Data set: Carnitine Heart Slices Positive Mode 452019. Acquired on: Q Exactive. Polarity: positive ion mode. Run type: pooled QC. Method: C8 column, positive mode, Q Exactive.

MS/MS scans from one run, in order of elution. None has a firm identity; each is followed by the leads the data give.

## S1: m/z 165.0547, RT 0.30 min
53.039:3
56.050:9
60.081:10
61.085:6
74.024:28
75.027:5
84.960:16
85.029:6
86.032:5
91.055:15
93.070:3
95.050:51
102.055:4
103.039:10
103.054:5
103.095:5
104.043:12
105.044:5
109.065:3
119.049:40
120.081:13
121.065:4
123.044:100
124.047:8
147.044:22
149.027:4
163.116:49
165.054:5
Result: Precursor loses H2O to 147.044, C2H2O to 123.044, CH2O2 to 119.049, C2H2O3 to 91.055. By mass alone: 95.050 C6H7O+, 91.055 C7H7+, 85.029 C4H5O2+, 60.081 C3H10N+, 56.050 C3H6N+. Formula: undetermined. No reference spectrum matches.

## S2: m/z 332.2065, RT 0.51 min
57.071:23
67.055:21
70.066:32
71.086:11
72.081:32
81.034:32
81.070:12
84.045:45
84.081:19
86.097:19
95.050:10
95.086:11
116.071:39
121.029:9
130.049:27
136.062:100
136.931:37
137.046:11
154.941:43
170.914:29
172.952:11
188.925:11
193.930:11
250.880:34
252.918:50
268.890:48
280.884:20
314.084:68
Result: Tentative composition C16H30NO6+. This spectrum alone may not be enough to confirm it.

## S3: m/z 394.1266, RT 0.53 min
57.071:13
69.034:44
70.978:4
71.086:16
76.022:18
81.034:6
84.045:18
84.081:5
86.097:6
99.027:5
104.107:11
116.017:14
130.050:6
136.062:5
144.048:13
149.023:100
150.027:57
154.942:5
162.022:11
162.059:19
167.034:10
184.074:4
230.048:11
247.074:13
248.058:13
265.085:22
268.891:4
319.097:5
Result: Precursor loses C5H7NO3 to 265.085. By mass alone: 130.050 C5H8NO3+, 104.107 C5H14NO+, 86.097 C5H12N+, 84.081 C5H10N+, 84.045 C4H6NO+, 81.034 C5H5O+, 71.086 C5H11+, 69.034 C4H5O+, 57.071 C4H9+. Often a marker: 84.045 (glutamate or glutamine fragment); isomers are possible. Formula: undetermined. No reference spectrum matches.

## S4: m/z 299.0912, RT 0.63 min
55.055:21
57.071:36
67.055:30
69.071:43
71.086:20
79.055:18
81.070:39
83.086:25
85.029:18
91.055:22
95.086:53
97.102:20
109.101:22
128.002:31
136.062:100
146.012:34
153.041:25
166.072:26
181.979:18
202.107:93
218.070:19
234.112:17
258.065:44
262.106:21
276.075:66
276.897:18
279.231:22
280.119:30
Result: By mass alone: 97.102 C7H13+, 95.086 C7H11+, 91.055 C7H7+, 85.029 C4H5O2+, 83.086 C6H11+, 81.070 C6H9+, 79.055 C6H7+, 71.086 C5H11+, 69.071 C5H9+, 67.055 C5H7+, 57.071 C4H9+, 55.055 C4H7+. Often a marker: 91.055 (benzyl or tropylium); isomers are possible. Formula: undetermined. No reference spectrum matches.

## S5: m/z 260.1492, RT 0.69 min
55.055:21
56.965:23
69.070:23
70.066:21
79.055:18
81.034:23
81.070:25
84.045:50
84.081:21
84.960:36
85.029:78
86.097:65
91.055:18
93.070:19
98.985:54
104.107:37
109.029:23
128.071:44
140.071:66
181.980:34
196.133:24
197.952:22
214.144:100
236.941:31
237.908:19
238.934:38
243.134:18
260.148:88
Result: Precursor loses CH2O2 to 214.144, CH2O2 + H2O to 196.133. Formula candidates: C12H22NO5+ (score 0.78, explains 67%). Top candidate: [M+H]+ of C12H21NO5. Under C12H22NO5+: main product ions: 214.144 C11H20NO3+, 196.133 C11H18NO2+, 140.071 C7H10NO2+, 128.071 C6H10NO2+, 109.029 C6H5O2+, 104.107 C5H14NO+, 93.070 C7H9+, 91.055 C7H7+, 86.097 C5H12N+, 85.029 C4H5O2+, 84.081 C5H10N+, 84.045 C4H6NO+, 81.070 C6H9+, 81.034 C5H5O+, 79.055 C6H7+, 70.066 C4H8N+, 69.070 C5H9+, 55.055 C4H7+. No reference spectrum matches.

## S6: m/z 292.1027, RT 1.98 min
60.045:7 [C2H6NO+]
67.055:18 [C5H7+]
69.071:7 [C5H9+]
70.066:15 [C4H8N+]
76.040:6 [C2H6NO2+]
79.055:7 [C6H7+]
81.034:7 [C5H5O+]
81.070:11 [C6H9+]
84.045:59 [C4H6NO+]
84.081:19 [C5H10N+]
84.960:13
86.097:11 [C5H12N+]
95.049:7 [C6H7O+ loss of C5H11NO7]
95.086:13 [C7H11+ loss of C4H7NO8]
105.070:6 [C8H9+ loss of C3H9NO8]
109.101:6 [C8H13+ loss of C3H5NO8]
121.029:25 [C7H5O2+ loss of C4H13NO6]
121.101:6 [C9H13+ loss of C2H5NO8]
130.050:29 [C5H8NO3+ loss of C6H10O5]
137.046:13
147.059:6
149.075:12
159.028:100
167.034:11 [C8H7O4+ loss of C3H11NO4]
197.045:6 [C9H9O5+ loss of C2H9NO3]
267.883:11
274.092:14 [C11H16NO7+ loss of H2O]
292.102:6 [C11H18NO8+ precursor]
Result: Tentative composition C11H18NO8+. Estimated probability 0.82.

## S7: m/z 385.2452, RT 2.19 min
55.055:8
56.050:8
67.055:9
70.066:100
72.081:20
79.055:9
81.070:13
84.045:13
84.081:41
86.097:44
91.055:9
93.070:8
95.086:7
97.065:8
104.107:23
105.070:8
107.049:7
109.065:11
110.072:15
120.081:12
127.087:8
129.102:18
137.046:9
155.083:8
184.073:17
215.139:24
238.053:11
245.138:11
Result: By mass alone: 127.087 C6H11N2O+, 120.081 C8H10N+, 110.072 C5H8N3+, 109.065 C7H9O+, 107.049 C7H7O+, 105.070 C8H9+, 104.107 C5H14NO+, 97.065 C6H9O+, 95.086 C7H11+, 93.070 C7H9+, 91.055 C7H7+, 86.097 C5H12N+, 84.081 C5H10N+, 84.045 C4H6NO+, 81.070 C6H9+, 79.055 C6H7+, 72.081 C4H10N+, 70.066 C4H8N+, 67.055 C5H7+, 56.050 C3H6N+, 55.055 C4H7+. Often a marker: 104.107 (choline), 84.081 (lysine or pipecolate immonium), 70.066 (proline immonium); isomers are possible. Formula: undetermined. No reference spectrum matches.

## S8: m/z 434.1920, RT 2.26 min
60.081:8 [C3H10N+]
67.055:19 [C5H7+]
70.066:39 [C4H8N+]
72.081:14 [C4H10N+]
79.055:10 [C6H7+]
81.034:8 [C5H5O+]
81.070:9 [C6H9+]
84.045:14 [C4H6NO+]
84.081:26 [C5H10N+]
86.097:56 [C5H12N+]
89.060:10 [C4H9O2+]
91.055:10 [C7H7+]
104.107:100 [C5H14NO+]
109.101:13 [C8H13+]
110.072:15
120.081:12 [C8H10N+]
125.000:13
129.102:13
136.062:16
137.046:16
146.982:12 [C2H5NaO4P+]
184.073:51
237.085:29
277.079:15
322.137:36
375.117:34 [C14H25NaO8P+ loss of C3H9N]
432.208:7
434.191:13 [C17H34NNaO8P+ precursor]
Result: Tentatively the lipid LPC 9:1;O (C17H34NO8P, [M+Na]+). A better scan would help confirm this. Estimated probability 0.69.

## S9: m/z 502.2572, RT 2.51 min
55.055:4
57.034:3
60.082:15 [C3H10N+]
67.055:8 [C5H7+]
69.070:4 [C5H9+]
70.066:4 [C4H8N+]
71.074:3
79.055:11 [C6H7+]
81.034:4
81.070:7 [C6H9+]
84.081:5 [C5H10N+]
86.097:53 [C5H12N+]
91.055:10 [C7H7+]
93.070:8 [C7H9+]
98.985:6 [H4O4P+]
104.107:77 [C5H14NO+]
105.070:8 [C8H9+]
105.111:4
107.050:4
117.070:4
119.086:3
125.000:30 [C2H6O4P+]
131.085:4
137.046:6
184.073:100 [C5H15NO4P+]
185.077:5
484.243:4
502.254:20 [C24H41NO8P+ precursor]
Result: C24H41NO8P+; most likely C24H40NO8P as [M+H]+. No structure assigned. Estimated probability 0.72.

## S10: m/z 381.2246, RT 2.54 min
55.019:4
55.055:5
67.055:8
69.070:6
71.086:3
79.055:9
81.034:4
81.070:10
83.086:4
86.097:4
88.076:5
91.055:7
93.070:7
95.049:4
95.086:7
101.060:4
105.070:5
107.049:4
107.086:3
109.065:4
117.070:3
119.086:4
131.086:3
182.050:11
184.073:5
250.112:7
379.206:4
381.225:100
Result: By mass alone: 131.086 C10H11+, 119.086 C9H11+, 117.070 C9H9+, 107.086 C8H11+, 107.049 C7H7O+, 105.070 C8H9+, 101.060 C5H9O2+, 95.086 C7H11+, 95.049 C6H7O+, 93.070 C7H9+, 91.055 C7H7+, 88.076 C4H10NO+, 86.097 C5H12N+, 83.086 C6H11+, 81.070 C6H9+, 81.034 C5H5O+, 79.055 C6H7+, 71.086 C5H11+, 69.070 C5H9+, 67.055 C5H7+, 55.055 C4H7+, 55.019 C3H3O+. Often a marker: 91.055 (benzyl or tropylium); isomers are possible. Formula: undetermined. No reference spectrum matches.

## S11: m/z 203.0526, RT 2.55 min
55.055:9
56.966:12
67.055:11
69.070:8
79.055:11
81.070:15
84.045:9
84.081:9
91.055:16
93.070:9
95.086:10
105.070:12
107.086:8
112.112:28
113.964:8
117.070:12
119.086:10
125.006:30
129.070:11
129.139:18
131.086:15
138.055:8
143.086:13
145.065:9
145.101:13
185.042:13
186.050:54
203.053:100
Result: Precursor loses H2O to 185.042, C6H6 to 125.006. By mass alone: 143.086 C11H11+, 131.086 C10H11+, 129.070 C10H9+, 117.070 C9H9+, 105.070 C8H9+, 91.055 C7H7+, 84.045 C4H6NO+, 79.055 C6H7+. Often a marker: 91.055 (benzyl or tropylium), 84.045 (glutamate or glutamine fragment); isomers are possible. Formula: undetermined. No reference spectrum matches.

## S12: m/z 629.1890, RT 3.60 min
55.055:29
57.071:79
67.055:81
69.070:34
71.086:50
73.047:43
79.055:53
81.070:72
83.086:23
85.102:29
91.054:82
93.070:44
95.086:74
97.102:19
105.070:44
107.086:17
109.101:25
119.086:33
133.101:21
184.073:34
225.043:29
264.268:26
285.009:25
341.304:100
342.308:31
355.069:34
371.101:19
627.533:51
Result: By mass alone: 133.101 C10H13+, 119.086 C9H11+, 109.101 C8H13+, 107.086 C8H11+, 105.070 C8H9+, 97.102 C7H13+, 95.086 C7H11+, 93.070 C7H9+, 91.054 C7H7+, 85.102 C6H13+, 83.086 C6H11+, 81.070 C6H9+, 79.055 C6H7+, 71.086 C5H11+, 69.070 C5H9+, 67.055 C5H7+, 57.071 C4H9+, 55.055 C4H7+. Often a marker: 91.054 (benzyl or tropylium); isomers are possible. Formula: undetermined. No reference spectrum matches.

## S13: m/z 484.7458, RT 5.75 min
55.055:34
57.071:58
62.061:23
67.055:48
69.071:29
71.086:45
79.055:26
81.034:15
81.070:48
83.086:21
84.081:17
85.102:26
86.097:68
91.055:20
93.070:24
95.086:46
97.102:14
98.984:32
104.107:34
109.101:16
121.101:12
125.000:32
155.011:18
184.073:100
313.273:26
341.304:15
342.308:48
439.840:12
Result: By mass alone: 121.101 C9H13+, 109.101 C8H13+, 104.107 C5H14NO+, 97.102 C7H13+, 95.086 C7H11+, 93.070 C7H9+, 91.055 C7H7+, 86.097 C5H12N+, 85.102 C6H13+, 84.081 C5H10N+, 83.086 C6H11+, 81.070 C6H9+, 81.034 C5H5O+, 79.055 C6H7+, 71.086 C5H11+, 69.071 C5H9+, 67.055 C5H7+, 62.061 C2H8NO+, 57.071 C4H9+, 55.055 C4H7+. Often a marker: 104.107 (choline), 91.055 (benzyl or tropylium), 84.081 (lysine or pipecolate immonium); isomers are possible. Formula: undetermined. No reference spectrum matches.

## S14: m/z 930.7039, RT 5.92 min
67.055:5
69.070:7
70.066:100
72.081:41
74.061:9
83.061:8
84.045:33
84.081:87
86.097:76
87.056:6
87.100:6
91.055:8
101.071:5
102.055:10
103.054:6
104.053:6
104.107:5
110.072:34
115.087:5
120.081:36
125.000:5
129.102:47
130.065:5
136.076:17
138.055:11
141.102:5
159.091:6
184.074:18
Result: By mass alone: 136.076 C8H10NO+, 120.081 C8H10N+, 110.072 C5H8N3+, 103.054 C8H7+, 102.055 C4H8NO2+, 101.071 C4H9N2O+, 91.055 C7H7+, 87.056 C3H7N2O+, 86.097 C5H12N+, 84.081 C5H10N+, 84.045 C4H6NO+, 83.061 C4H7N2+, 74.061 C3H8NO+, 72.081 C4H10N+, 70.066 C4H8N+, 69.070 C5H9+, 67.055 C5H7+. Often a marker: 136.076 (tyrosine immonium), 120.081 (phenylalanine immonium), 110.072 (histidine immonium); isomers are possible. Formula: undetermined. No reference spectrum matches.

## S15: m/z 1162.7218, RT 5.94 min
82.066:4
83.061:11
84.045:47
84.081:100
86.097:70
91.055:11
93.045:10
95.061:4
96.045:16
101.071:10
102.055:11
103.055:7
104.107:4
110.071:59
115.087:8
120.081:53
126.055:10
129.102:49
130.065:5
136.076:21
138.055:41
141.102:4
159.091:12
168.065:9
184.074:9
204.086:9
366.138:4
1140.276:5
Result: By mass alone: 130.065 C9H8N+, 126.055 C6H8NO2+, 120.081 C8H10N+, 115.087 C5H11N2O+, 110.071 C5H8N3+, 103.055 C8H7+, 102.055 C4H8NO2+, 101.071 C4H9N2O+, 96.045 C5H6NO+, 93.045 C5H5N2+, 91.055 C7H7+, 86.097 C5H12N+, 84.081 C5H10N+, 84.045 C4H6NO+, 83.061 C4H7N2+. Often a marker: 120.081 (phenylalanine immonium), 110.071 (histidine immonium), 84.081 (lysine or pipecolate immonium); isomers are possible. Formula: undetermined. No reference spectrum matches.

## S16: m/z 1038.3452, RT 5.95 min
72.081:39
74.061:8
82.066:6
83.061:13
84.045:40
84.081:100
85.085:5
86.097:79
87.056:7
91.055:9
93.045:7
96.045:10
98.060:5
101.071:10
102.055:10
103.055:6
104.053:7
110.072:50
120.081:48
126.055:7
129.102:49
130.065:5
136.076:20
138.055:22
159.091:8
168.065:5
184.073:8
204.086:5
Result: By mass alone: 130.065 C9H8N+, 120.081 C8H10N+, 110.072 C5H8N3+, 103.055 C8H7+, 102.055 C4H8NO2+, 101.071 C4H9N2O+, 96.045 C5H6NO+, 93.045 C5H5N2+, 91.055 C7H7+, 87.056 C3H7N2O+, 86.097 C5H12N+, 84.081 C5H10N+, 84.045 C4H6NO+, 83.061 C4H7N2+, 82.066 C5H8N+, 74.061 C3H8NO+, 72.081 C4H10N+. Often a marker: 120.081 (phenylalanine immonium), 110.072 (histidine immonium), 84.081 (lysine or pipecolate immonium); isomers are possible. Formula: undetermined. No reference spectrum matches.

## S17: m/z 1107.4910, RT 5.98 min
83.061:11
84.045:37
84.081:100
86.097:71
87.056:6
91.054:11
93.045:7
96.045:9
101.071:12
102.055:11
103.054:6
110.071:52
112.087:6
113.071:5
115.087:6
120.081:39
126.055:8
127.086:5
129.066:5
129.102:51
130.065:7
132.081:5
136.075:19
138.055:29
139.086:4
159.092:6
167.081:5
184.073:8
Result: By mass alone: 159.092 C10H11N2+, 130.065 C9H8N+, 126.055 C6H8NO2+, 120.081 C8H10N+, 115.087 C5H11N2O+, 112.087 C5H10N3+, 110.071 C5H8N3+, 103.054 C8H7+, 102.055 C4H8NO2+, 101.071 C4H9N2O+, 96.045 C5H6NO+, 93.045 C5H5N2+, 91.054 C7H7+, 87.056 C3H7N2O+, 86.097 C5H12N+, 84.081 C5H10N+, 84.045 C4H6NO+, 83.061 C4H7N2+. Often a marker: 120.081 (phenylalanine immonium), 110.071 (histidine immonium), 84.081 (lysine or pipecolate immonium); isomers are possible. Formula: undetermined. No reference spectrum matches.

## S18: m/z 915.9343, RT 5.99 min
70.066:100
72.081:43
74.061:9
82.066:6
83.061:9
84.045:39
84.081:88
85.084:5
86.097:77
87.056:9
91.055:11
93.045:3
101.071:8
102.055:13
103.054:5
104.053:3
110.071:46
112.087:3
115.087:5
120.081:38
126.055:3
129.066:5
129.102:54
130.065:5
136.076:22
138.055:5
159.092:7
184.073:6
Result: By mass alone: 159.092 C10H11N2+, 130.065 C9H8N+, 120.081 C8H10N+, 110.071 C5H8N3+, 103.054 C8H7+, 102.055 C4H8NO2+, 101.071 C4H9N2O+, 91.055 C7H7+, 87.056 C3H7N2O+, 86.097 C5H12N+, 84.081 C5H10N+, 84.045 C4H6NO+, 83.061 C4H7N2+, 82.066 C5H8N+, 74.061 C3H8NO+, 72.081 C4H10N+, 70.066 C4H8N+. Often a marker: 120.081 (phenylalanine immonium), 110.071 (histidine immonium), 84.081 (lysine or pipecolate immonium); isomers are possible. Formula: undetermined. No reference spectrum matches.

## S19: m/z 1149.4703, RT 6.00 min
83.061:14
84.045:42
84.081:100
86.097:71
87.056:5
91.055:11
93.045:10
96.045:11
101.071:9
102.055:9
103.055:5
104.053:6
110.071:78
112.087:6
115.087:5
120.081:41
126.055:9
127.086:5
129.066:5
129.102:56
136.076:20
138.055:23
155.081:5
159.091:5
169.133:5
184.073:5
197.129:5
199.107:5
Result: By mass alone: 129.066 C5H9N2O2+, 126.055 C6H8NO2+, 120.081 C8H10N+, 115.087 C5H11N2O+, 112.087 C5H10N3+, 110.071 C5H8N3+, 103.055 C8H7+, 102.055 C4H8NO2+, 101.071 C4H9N2O+, 96.045 C5H6NO+, 93.045 C5H5N2+, 91.055 C7H7+, 87.056 C3H7N2O+, 86.097 C5H12N+, 84.081 C5H10N+, 84.045 C4H6NO+, 83.061 C4H7N2+. Often a marker: 120.081 (phenylalanine immonium), 110.071 (histidine immonium), 84.081 (lysine or pipecolate immonium); isomers are possible. Formula: undetermined. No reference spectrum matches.
